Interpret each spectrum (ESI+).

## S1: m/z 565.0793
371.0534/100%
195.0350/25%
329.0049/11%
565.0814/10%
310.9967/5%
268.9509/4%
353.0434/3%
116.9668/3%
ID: Tentative formulas, best first: C27H22N2O8PS+ (score 0.08, explains 100%). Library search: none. Retention time: 16.4 min.

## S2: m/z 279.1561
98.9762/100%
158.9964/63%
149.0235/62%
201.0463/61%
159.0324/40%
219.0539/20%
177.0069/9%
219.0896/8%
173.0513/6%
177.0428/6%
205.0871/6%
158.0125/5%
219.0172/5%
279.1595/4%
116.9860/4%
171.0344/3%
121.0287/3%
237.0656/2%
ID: Reads as calcium adduct ion (CaC10H27N2O4+). (p = 0.73). Retention time: 16.8 min.

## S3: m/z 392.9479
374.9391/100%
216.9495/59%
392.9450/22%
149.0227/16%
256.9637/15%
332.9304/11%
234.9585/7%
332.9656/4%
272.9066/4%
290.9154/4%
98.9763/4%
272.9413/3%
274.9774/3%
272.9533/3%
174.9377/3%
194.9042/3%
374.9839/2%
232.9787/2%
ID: Reads as inorganic or metal-containing ion. (p = 0.80). Retention time: 18.5 min.

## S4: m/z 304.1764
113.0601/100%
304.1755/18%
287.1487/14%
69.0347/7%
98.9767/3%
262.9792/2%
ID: Likely C=C(C)C(=O)OCCOCCOCCOC(=O)C(=C)C (C14H22O6, [M+NH4]+). (p = 0.79). Retention time: 19.5 min.
Fragment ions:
- 113.0601 C6H9O2+ (piece *CCOC(=O)C(=C)C)
- 287.1487 C14H23O6+ (NH3 lost)
- 304.1755 precursor
Candidates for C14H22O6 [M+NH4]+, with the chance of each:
- C=C(C)C(=O)OCCOCCOCCOC(=O)C(=C)C, p=79%
- other, p=21%

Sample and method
Organism: Homo sapiens
Clinical group: healthy control
Material: fasted plasma
Method: positive mode QTOF
Title: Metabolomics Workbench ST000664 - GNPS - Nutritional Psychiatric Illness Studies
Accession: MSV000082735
